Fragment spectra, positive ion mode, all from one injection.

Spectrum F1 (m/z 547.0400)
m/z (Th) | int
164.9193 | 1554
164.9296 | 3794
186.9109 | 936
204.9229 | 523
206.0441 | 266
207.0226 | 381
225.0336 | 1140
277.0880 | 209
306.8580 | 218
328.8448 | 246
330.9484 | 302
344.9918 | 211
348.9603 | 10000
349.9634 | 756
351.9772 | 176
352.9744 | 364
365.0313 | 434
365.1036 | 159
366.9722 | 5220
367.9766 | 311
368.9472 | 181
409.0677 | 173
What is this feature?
Likely inorganic or metal-containing ion. Observed at 171 s.

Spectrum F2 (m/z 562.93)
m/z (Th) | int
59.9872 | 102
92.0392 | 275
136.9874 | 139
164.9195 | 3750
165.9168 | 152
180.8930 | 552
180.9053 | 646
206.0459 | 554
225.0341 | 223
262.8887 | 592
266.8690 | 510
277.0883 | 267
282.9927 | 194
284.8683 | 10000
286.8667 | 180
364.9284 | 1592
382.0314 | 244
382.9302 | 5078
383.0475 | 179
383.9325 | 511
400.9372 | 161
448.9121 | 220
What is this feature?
Likely inorganic or metal-containing ion. Observed at 173 s.

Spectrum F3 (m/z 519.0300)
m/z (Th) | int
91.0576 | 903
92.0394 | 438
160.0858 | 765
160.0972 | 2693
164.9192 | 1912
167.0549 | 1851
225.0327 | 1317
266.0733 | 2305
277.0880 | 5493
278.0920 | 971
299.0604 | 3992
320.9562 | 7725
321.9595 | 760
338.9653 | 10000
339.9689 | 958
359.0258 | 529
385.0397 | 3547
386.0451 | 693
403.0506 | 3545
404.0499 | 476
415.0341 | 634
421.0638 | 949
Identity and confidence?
Likely inorganic or metal-containing ion. This scan alone may not settle the call. Observed at 174 s.

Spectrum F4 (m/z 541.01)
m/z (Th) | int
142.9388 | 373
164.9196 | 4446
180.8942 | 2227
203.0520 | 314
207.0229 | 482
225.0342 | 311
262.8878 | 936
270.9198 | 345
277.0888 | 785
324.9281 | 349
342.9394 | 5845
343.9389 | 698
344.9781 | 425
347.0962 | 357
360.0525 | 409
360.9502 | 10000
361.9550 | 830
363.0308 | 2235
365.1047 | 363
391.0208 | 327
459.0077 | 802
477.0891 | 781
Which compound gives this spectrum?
Likely inorganic or metal-containing ion. Observed at 176 s.

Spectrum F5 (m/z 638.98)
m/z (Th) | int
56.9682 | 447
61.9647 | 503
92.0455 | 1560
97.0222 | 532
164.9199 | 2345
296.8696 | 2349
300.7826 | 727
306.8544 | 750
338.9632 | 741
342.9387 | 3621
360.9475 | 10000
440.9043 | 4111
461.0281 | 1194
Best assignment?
Likely inorganic or metal-containing ion. Observed at 178 s.

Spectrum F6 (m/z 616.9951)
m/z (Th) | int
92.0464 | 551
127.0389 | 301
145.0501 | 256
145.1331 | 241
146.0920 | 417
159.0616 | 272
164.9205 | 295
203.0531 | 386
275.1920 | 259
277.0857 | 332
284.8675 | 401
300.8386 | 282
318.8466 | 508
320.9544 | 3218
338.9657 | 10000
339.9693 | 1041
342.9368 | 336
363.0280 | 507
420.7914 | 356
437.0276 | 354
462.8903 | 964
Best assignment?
Likely inorganic or metal-containing ion. Observed at 179 s.

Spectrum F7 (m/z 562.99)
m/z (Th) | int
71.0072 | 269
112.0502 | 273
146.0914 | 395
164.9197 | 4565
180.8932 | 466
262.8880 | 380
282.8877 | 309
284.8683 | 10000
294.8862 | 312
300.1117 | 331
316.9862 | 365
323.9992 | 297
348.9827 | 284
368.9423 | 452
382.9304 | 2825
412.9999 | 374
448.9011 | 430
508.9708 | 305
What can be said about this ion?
Likely inorganic or metal-containing ion. Observed at 180 s.

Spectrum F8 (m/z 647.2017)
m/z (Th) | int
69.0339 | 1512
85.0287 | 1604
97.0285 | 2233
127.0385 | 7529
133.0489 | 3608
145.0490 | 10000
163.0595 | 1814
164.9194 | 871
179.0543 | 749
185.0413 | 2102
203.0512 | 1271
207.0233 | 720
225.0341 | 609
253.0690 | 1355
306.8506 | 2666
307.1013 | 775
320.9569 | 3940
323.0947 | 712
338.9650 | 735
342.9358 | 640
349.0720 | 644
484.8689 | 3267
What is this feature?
By mass alone: 97.0285 C5H5O2+, 85.0287 C4H5O2+, 69.0339 C4H5O+. Formula: undetermined. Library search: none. Observed at 183 s.

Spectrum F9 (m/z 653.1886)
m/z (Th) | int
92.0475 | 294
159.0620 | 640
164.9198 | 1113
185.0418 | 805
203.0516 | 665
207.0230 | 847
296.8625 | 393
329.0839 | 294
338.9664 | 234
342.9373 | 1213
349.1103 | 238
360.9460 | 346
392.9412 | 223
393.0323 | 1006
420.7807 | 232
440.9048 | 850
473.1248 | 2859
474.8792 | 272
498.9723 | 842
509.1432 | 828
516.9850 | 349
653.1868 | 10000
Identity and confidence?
Formula: undetermined. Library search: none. Observed at 183 s.

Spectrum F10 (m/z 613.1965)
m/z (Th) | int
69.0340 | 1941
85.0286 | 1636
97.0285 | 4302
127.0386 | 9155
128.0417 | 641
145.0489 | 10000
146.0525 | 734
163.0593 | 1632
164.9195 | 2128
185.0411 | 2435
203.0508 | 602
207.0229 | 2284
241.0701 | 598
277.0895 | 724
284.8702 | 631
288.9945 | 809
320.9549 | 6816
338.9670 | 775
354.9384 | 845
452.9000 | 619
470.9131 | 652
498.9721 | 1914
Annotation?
By mass alone: 85.0286 C4H5O2+, 69.0340 C4H5O+. Formula: undetermined. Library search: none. Observed at 183 s.

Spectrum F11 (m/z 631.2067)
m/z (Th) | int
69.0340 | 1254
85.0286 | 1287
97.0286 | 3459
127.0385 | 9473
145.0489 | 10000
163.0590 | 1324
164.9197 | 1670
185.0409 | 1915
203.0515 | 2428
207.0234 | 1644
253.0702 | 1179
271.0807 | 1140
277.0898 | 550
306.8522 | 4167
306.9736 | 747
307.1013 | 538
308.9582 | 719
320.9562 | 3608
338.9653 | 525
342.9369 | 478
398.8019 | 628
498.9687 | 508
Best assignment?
By mass alone: 97.0286 C5H5O2+, 85.0286 C4H5O2+, 69.0340 C4H5O+. Formula: undetermined. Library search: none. Observed at 184 s.

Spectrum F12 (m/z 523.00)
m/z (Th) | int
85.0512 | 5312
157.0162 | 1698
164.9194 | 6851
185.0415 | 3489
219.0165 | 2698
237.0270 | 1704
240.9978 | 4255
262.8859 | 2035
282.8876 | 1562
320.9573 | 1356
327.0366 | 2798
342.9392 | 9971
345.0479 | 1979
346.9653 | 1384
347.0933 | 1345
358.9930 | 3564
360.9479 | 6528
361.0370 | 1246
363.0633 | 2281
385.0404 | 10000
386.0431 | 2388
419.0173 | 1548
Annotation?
Formula: undetermined. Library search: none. Observed at 185 s.

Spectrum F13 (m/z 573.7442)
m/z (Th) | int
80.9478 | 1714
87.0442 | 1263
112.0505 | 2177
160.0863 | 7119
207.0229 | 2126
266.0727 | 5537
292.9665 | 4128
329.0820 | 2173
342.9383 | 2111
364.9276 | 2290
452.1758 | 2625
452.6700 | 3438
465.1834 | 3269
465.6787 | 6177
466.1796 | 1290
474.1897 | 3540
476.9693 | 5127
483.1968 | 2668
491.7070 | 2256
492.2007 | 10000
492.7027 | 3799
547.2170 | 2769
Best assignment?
By mass alone: 112.0505 C4H6N3O+, 87.0442 C4H7O2+. Formula: undetermined. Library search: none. Observed at 193 s.

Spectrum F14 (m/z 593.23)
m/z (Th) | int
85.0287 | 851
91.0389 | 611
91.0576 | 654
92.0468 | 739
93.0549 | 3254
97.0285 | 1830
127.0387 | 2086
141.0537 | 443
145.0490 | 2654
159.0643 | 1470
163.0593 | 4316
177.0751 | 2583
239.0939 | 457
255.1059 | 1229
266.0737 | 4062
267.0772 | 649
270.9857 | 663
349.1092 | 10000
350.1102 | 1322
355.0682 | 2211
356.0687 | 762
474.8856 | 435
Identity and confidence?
By mass alone: 97.0285 C5H5O2+, 93.0549 C3H9O3+, 91.0389 C3H7O3+, 85.0287 C4H5O2+. Formula: undetermined. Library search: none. Observed at 193 s.

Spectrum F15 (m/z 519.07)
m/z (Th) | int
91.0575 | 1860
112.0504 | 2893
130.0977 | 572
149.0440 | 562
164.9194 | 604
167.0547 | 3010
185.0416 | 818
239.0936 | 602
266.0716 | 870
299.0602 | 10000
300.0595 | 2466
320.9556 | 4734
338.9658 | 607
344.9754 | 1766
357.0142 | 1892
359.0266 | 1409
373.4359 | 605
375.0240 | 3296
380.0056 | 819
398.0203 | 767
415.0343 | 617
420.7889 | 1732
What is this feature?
By mass alone: 130.0977 C5H12N3O+, 112.0504 C4H6N3O+. Formula: undetermined. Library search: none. Observed at 197 s.

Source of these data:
Organism or sample type: Nostoc punctiforme
MS platform: Q Exactive
Preparation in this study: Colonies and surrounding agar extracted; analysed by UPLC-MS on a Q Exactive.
Strain: ATCC 29133 (PCC 73102)
Extract: agar surrounding colonies
Genotype: pks2 knockout
Title: Nostoc punctiforme ATCC 29133
